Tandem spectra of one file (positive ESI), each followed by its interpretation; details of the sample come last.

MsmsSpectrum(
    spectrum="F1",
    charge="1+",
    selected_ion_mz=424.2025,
    peakList={75.0443: (100, "C3H7O2+"), 93.0547: (19, "C3H9O3+"), 95.0492: (7, "C6H7O+"), 107.0856: (7, "C8H11+"), 111.0442: (8, "C6H7O2+"), 137.0809: (89, "C5H13O4+"), 149.0811: (9, "C6H13O4+"), 167.0915: (10, "C6H15O5+"), 175.0753: (7, "C11H11O2+"), 300.1239: 8, 343.1176: 14, 343.1555: 10, 360.1479: 7, 361.1293: 13, 371.1114: 9, 371.1505: 11, 378.1591: 7, 389.1194: 23, 389.1646: (11, "C14H29O12+ (H2O + NH3 lost)"), 392.1386: 11, 406.1492: 17, 407.1304: 26}
)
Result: Best ion formula, uncertain: C14H34NO13+. Confidence 0.87. Observed at 4.1 min.

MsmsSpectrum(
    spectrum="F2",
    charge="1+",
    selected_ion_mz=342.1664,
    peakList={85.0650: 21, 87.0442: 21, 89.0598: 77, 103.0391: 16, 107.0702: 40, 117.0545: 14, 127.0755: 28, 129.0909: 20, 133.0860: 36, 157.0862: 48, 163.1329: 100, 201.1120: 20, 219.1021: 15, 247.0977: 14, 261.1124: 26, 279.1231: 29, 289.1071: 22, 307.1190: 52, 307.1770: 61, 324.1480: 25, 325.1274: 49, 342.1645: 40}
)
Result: By mass alone: 163.1329 C8H19O3+, 157.0862 C8H13O3+, 133.0860 C6H13O3+, 129.0909 C7H13O2+, 127.0755 C7H11O2+, 117.0545 C5H9O3+, 107.0702 C4H11O3+, 103.0391 C4H7O3+, 89.0598 C4H9O2+, 87.0442 C4H7O2+, 85.0650 C5H9O+. Formula: undetermined. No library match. Observed at 4.1 min.

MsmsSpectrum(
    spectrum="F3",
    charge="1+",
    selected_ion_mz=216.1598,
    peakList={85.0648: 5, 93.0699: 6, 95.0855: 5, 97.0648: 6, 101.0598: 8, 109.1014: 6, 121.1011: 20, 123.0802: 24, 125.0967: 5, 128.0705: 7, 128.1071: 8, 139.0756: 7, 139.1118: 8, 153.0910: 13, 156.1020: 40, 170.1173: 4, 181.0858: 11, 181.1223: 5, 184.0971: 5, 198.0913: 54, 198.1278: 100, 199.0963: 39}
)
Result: Best ion formula, uncertain: C11H22NO3+. Observed at 4.3 min.

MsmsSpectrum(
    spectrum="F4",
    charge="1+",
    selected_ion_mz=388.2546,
    peakList={87.0442: (100, "C4H7O2+"), 89.0598: (9, "C4H9O2+"), 113.0597: (9, "C6H9O2+"), 131.0703: (27, "C6H11O3+"), 133.0858: (5, "C6H13O3+"), 175.0968: (6, "C8H15O4+"), 219.1230: 14, 261.1124: 5, 275.0916: 6, 279.1224: 5, 289.1077: 4, 293.1026: 6, 307.1190: 9, 307.1792: 7, 321.0974: 5, 325.1282: 9, 335.1125: 10, 335.1497: 7, 353.1234: 15, 353.1604: 4, 371.1293: 5, 388.2514: (6, "precursor")}
)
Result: [M+NH4]+ of C16H34O9; best candidate, uncertain: Octaethylene glycol, OCCOCCOCCOCCOCCOCCOCCOCCO. Confidence 0.56. Observed at 4.3 min.
Structure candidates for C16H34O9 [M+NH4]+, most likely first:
- 56% Octaethylene glycol, OCCOCCOCCOCCOCCOCCOCCOCCO
- 44% none of these

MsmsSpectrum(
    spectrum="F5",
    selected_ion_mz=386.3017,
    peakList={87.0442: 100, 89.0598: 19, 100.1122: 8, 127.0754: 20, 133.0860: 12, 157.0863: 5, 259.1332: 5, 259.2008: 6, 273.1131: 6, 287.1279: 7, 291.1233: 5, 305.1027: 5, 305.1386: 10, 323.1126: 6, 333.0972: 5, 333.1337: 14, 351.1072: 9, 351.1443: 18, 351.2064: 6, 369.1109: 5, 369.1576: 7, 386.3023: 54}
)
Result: By mass alone: 133.0860 C6H13O3+, 127.0754 C7H11O2+, 100.1122 C6H14N+, 89.0598 C4H9O2+, 87.0442 C4H7O2+. Tentative formulas, best first: C20H40N3O4+ 0.28. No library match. Observed at 4.3 min.

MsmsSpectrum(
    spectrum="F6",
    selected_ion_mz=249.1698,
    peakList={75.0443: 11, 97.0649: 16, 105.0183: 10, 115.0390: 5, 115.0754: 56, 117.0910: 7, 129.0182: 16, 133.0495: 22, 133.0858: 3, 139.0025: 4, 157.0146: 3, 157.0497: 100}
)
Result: Likely formula C12H24O5 ([M+H]+, ion C12H25O5+). Observed at 4.5 min.

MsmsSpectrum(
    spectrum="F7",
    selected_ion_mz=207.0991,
    peakList={89.0595: 3, 117.0908: (16, "C6H13O2+ (C4H3NaO lost)"), 119.0855: 2, 131.1066: (100, "C7H15O2+ (C3HNaO lost)"), 147.0806: 2, 161.0961: 2, 207.0989: (71, "precursor")}
)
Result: Likely formula C10H16O3 ([M+Na]+, ion C10H16NaO3+). Another ion of the same compound would help confirm this. Confidence 0.84. Observed at 4.6 min.

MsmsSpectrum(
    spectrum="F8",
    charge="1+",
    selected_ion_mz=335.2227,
    peakList={80.0546: 18, 87.0442: (9, "C4H7O2+"), 89.0598: 100, 102.0675: 16, 124.0812: 10, 133.0859: 62, 155.0992: 7, 171.1171: (5, "C13H15+"), 177.1124: 22, 187.1109: (5, "C13H15O+"), 201.0910: 5, 215.1058: 5, 221.1376: 6, 229.1207: 6, 243.1368: 6, 271.1331: 8, 275.1358: 6, 289.1445: 8, 299.1294: 5, 303.1343: 13, 317.1072: 5, 317.1431: 9}
)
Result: Likely formula C20H30O4 ([M+H]+, ion C20H31O4+). Confidence 0.78. Observed at 4.8 min.

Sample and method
Source given for the study: environmental samples
Acquired on: Q Exactive
Preparation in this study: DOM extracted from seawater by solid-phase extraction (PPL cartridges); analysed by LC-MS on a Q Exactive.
This injection: extract: solid-phase extraction (PPL); setting: coral reef; method: Q Exactive LC-MS; material: coral reef seawater dissolved organic matter
Data set: DOM - Curacao Coral Reef
